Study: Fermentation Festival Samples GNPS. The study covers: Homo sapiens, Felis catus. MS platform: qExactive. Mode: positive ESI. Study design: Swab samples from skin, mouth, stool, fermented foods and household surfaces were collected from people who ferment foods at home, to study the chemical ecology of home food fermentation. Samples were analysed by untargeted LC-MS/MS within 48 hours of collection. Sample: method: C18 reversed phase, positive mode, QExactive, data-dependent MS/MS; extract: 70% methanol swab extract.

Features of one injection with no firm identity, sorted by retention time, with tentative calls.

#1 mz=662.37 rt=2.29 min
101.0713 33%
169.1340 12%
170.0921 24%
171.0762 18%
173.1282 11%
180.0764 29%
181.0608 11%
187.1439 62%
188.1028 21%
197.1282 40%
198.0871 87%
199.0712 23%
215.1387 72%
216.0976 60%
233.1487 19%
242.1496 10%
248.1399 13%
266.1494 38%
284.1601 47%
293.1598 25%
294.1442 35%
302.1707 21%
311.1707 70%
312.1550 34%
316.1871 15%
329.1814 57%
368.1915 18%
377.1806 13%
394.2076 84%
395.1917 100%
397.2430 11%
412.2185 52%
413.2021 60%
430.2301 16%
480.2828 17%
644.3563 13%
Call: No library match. Formula: undetermined. By mass alone: 171.0762 C7H11N2O3+, 170.0921 C7H12N3O2+, 169.1340 C9H17N2O+, 101.0713 C4H9N2O+.

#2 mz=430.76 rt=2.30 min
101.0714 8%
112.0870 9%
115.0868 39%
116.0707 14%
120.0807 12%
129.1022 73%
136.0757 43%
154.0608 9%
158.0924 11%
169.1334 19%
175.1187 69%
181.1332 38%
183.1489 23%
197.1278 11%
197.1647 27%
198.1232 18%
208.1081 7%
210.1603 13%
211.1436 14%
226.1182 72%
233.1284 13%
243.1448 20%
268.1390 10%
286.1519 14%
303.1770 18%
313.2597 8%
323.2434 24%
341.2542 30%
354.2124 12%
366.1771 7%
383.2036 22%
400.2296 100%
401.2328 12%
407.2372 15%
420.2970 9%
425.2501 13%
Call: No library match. Formula: undetermined. By mass alone: 169.1334 C9H17N2O+, 158.0924 C6H12N3O2+, 154.0608 C6H8N3O2+, 136.0757 C8H10NO+, 129.1022 C6H13N2O+, 120.0807 C8H10N+, 116.0707 C5H10NO2+, 115.0868 C5H11N2O+. Often a marker: 136.0757 (tyrosine immonium); isomers are possible.

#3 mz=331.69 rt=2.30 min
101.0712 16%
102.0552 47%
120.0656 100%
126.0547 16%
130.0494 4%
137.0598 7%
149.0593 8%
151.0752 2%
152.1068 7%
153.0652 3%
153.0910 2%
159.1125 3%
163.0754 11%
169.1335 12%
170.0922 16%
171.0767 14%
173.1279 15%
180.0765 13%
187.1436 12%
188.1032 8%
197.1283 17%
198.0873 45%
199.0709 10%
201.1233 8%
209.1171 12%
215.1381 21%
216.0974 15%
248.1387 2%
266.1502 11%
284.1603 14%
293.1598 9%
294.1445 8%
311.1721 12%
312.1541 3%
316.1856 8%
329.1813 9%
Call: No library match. Formula: undetermined. By mass alone: 126.0547 C6H8NO2+, 120.0656 C4H10NO3+, 102.0552 C4H8NO2+, 101.0712 C4H9N2O+.

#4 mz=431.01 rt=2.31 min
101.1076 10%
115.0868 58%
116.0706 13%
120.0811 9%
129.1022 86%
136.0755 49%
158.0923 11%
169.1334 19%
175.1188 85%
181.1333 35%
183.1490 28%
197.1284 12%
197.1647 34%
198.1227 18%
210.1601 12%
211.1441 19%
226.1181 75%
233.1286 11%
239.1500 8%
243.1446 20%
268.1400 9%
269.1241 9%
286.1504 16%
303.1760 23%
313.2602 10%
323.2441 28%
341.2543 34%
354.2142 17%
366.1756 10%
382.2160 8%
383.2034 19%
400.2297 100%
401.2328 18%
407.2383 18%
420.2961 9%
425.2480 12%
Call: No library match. Formula: undetermined. By mass alone: 169.1334 C9H17N2O+, 158.0923 C6H12N3O2+, 136.0755 C8H10NO+, 129.1022 C6H13N2O+, 120.0811 C8H10N+, 116.0706 C5H10NO2+, 115.0868 C5H11N2O+, 101.1076 C5H13N2+. Often a marker: 136.0755 (tyrosine immonium); isomers are possible.

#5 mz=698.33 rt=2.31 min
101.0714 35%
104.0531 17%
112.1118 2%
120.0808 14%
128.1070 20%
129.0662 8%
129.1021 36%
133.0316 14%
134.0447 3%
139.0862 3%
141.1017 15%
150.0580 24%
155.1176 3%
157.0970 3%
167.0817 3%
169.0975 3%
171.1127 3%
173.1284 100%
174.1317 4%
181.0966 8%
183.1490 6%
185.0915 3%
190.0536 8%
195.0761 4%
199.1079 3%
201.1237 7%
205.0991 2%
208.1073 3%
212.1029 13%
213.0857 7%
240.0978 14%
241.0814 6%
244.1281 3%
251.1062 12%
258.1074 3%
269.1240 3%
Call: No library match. Formula: undetermined. By mass alone: 173.1284 C8H17N2O2+, 129.1021 C6H13N2O+, 129.0662 C5H9N2O2+, 128.1070 C7H14NO+, 120.0808 C8H10N+, 101.0714 C4H9N2O+.

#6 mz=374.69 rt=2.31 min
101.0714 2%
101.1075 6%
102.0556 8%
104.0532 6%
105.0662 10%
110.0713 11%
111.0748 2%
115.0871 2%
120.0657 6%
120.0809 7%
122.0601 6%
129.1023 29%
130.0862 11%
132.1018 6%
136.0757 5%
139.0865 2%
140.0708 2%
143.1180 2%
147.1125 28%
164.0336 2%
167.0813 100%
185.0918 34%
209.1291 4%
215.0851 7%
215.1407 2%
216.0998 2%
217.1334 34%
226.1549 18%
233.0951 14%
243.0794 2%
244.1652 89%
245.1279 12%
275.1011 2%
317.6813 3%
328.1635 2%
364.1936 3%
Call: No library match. Formula: undetermined. By mass alone: 167.0813 C8H11N2O2+, 147.1125 C6H15N2O2+, 130.0862 C6H12NO2+, 129.1023 C6H13N2O+, 120.0809 C8H10N+, 110.0713 C5H8N3+, 105.0662 C3H9N2O2+, 102.0556 C4H8NO2+.

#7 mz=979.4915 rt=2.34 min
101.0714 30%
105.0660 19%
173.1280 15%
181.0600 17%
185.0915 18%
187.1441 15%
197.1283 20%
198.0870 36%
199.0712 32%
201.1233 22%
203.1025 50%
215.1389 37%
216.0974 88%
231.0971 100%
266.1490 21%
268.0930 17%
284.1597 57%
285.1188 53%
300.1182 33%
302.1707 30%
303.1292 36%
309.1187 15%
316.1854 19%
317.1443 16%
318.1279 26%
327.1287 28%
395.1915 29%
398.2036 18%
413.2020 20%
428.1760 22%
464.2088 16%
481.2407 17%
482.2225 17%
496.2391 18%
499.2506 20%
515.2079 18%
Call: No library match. Formula: undetermined. By mass alone: 105.0660 C3H9N2O2+, 101.0714 C4H9N2O+.

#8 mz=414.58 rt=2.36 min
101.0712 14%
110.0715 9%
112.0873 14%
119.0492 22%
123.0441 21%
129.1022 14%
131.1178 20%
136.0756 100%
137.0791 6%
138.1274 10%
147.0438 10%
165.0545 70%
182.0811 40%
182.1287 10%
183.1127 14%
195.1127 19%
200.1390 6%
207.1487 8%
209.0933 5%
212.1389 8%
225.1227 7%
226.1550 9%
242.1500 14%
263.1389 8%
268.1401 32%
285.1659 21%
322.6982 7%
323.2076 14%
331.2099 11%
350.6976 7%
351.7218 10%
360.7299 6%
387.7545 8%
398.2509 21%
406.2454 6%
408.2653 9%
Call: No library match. Formula: undetermined. By mass alone: 138.1274 C9H16N+, 136.0756 C8H10NO+, 131.1178 C6H15N2O+, 129.1022 C6H13N2O+, 123.0441 C7H7O2+, 101.0712 C4H9N2O+. Often a marker: 136.0756 (tyrosine immonium); isomers are possible.

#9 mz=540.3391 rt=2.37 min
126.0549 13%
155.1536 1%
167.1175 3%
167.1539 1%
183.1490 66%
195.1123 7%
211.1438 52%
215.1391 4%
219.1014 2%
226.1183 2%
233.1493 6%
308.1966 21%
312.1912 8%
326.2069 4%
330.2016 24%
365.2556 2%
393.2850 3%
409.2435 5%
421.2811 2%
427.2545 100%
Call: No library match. Formula: undetermined. By mass alone: 126.0549 C6H8NO2+.

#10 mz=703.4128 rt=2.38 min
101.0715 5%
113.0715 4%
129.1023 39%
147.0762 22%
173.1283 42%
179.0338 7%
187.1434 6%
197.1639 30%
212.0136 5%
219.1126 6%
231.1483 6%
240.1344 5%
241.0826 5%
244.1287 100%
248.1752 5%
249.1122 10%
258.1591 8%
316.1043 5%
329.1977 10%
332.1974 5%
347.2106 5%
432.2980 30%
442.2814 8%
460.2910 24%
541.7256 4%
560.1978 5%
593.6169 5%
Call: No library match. Formula: undetermined. By mass alone: 173.1283 C8H17N2O2+, 147.0762 C5H11N2O3+, 129.1023 C6H13N2O+, 101.0715 C4H9N2O+.

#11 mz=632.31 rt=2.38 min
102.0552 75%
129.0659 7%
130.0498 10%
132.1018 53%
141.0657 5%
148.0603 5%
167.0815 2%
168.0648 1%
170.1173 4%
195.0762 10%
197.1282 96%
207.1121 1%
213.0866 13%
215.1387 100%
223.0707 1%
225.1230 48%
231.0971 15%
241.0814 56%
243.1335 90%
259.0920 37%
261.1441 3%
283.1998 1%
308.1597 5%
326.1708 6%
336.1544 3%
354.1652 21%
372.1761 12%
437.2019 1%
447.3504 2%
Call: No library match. Formula: undetermined. By mass alone: 141.0657 C6H9N2O2+, 132.1018 C6H14NO2+, 130.0498 C5H8NO3+, 129.0659 C5H9N2O2+, 102.0552 C4H8NO2+.

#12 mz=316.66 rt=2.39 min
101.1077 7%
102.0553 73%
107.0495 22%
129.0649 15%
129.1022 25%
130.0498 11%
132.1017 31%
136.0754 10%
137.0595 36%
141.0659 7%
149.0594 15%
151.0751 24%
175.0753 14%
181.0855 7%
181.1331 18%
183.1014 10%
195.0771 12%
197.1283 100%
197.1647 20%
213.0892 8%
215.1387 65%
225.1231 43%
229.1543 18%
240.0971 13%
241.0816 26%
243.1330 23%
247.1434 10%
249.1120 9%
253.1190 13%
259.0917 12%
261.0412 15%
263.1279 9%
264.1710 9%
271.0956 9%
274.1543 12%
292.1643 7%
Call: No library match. Formula: undetermined. By mass alone: 107.0495 C7H7O+, 102.0553 C4H8NO2+, 101.1077 C5H13N2+.

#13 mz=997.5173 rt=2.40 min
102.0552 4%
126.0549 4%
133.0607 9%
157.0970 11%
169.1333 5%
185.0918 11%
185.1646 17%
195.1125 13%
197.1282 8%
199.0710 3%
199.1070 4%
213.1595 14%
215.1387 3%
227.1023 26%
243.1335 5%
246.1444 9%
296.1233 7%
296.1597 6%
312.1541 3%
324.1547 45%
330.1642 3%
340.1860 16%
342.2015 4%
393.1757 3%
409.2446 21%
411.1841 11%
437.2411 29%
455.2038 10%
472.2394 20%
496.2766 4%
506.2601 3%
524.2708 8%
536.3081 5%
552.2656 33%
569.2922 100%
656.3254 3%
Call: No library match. Formula: undetermined. By mass alone: 169.1333 C9H17N2O+, 157.0970 C7H13N2O2+.

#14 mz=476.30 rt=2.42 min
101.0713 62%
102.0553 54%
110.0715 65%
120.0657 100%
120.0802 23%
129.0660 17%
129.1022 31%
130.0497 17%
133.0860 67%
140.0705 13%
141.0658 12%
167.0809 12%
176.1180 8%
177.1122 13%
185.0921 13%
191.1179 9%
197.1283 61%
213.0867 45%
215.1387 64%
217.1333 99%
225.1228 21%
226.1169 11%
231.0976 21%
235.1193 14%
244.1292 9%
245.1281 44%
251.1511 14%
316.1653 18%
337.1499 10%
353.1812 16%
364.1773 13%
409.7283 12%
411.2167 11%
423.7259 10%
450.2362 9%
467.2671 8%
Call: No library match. Formula: undetermined. By mass alone: 133.0860 C6H13O3+, 130.0497 C5H8NO3+, 129.1022 C6H13N2O+, 129.0660 C5H9N2O2+, 120.0802 C8H10N+, 120.0657 C4H10NO3+, 102.0553 C4H8NO2+, 101.0713 C4H9N2O+. Often a marker: 133.0860 (polyethylene glycol unit), 120.0802 (phenylalanine immonium); isomers are possible.

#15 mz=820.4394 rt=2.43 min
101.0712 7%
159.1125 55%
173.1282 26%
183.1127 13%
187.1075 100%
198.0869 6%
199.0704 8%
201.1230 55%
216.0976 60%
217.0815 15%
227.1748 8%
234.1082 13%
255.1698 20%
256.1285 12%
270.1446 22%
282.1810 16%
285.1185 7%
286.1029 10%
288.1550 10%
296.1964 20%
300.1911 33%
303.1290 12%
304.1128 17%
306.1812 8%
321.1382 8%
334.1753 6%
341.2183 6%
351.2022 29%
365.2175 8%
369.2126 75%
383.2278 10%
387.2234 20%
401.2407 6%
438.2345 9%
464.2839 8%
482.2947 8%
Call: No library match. Formula: undetermined. By mass alone: 159.1125 C7H15N2O2+, 101.0712 C4H9N2O+.

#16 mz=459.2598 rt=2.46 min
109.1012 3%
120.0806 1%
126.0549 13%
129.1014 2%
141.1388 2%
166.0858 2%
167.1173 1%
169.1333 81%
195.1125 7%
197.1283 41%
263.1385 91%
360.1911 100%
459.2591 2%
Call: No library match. Formula: undetermined. By mass alone: 169.1333 C9H17N2O+, 126.0549 C6H8NO2+.
